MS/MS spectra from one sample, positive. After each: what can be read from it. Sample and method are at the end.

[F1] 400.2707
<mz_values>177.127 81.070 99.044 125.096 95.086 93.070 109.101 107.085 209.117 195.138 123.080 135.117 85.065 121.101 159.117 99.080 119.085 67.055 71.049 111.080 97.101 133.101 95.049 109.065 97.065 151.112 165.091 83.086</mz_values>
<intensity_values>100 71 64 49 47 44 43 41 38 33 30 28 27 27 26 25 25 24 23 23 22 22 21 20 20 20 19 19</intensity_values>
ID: C21H38NO6+; most likely C21H34O6 as [M+NH4]+. No structure assigned. Observed at 222 s.
Peaks:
- m/z 209.117 C12H17O3+ (loss of C9H21NO3)
- m/z 195.138 C12H19O2+
- m/z 177.127 C12H17O+
- m/z 165.091 C10H13O2+
- m/z 159.117 C12H15+
- m/z 151.112 C10H15O+
- m/z 135.117 C10H15+
- m/z 119.085 C9H11+
- m/z 111.080 C7H11O+
- m/z 109.101 C8H13+
- m/z 109.065 C7H9O+
- m/z 107.085 C8H11+
- m/z 99.080 C6H11O+
- m/z 99.044 C5H7O2+
- m/z 97.101 C7H13+
- m/z 97.065 C6H9O+
- m/z 95.086 C7H11+
- m/z 95.049 C6H7O+
- m/z 93.070 C7H9+
- m/z 85.065 C5H9O+
- m/z 83.086 C6H11+
- m/z 81.070 C6H9+
- m/z 71.049 C4H7O+
- m/z 67.055 C5H7+

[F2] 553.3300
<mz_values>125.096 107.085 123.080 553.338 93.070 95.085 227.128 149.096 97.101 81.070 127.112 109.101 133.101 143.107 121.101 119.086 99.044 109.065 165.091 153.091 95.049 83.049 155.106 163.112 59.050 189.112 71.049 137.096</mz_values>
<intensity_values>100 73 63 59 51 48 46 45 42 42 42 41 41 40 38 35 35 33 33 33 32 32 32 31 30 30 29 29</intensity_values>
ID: Small ions: 119.086 C9H11+, 109.101 C8H13+, 107.085 C8H11+, 97.101 C7H13+, 95.085 C7H11+, 93.070 C7H9+, 81.070 C6H9+, 59.050 C3H7O+. Formula candidates: C30H50O7P+, score 0.11. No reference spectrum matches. Observed at 222 s.

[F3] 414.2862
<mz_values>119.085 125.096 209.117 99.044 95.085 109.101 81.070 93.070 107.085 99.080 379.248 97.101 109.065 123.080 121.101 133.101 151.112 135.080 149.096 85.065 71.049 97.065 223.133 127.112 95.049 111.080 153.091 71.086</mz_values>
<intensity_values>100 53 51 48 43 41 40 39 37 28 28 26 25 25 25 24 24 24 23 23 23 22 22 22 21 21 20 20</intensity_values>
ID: Tentatively CC(C)(C)c1cc(CCC(=O)OCC(CO)(CO)CO)cc(C(C)(C)C)c1O (C22H36O6, [M+NH4]+). A better scan would help confirm this. Observed at 222 s.
Peaks:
- m/z 379.248 C22H35O5+ (loss of H2O + NH3)
- m/z 223.133 C13H19O3+ (loss of C9H21NO3)
- m/z 209.117 C12H17O3+
- m/z 153.091 C9H13O2+
- m/z 151.112 C10H15O+
- m/z 127.112 C8H15O+
- m/z 119.085 C9H11+
- m/z 111.080 C7H11O+
- m/z 109.101 C8H13+
- m/z 109.065 C7H9O+
- m/z 107.085 C8H11+
- m/z 99.080 C6H11O+
- m/z 99.044 C5H7O2+
- m/z 97.101 C7H13+
- m/z 97.065 C6H9O+
- m/z 95.085 C7H11+
- m/z 95.049 C6H7O+
- m/z 93.070 C7H9+
- m/z 85.065 C5H9O+
- m/z 81.070 C6H9+
- m/z 71.086 C5H11+
- m/z 71.049 C4H7O+
Ranked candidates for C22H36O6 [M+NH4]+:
- CC(C)(C)c1cc(CCC(=O)OCC(CO)(CO)CO)cc(C(C)(C)C)c1O (57%)
- other (43%)

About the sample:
Species: Homo sapiens
Mass spectrometer: Q Exactive
Material: oral cavity swab
Method: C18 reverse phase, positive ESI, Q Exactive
Time: day 3
Extract: ethanol-water (9:1)
Accession: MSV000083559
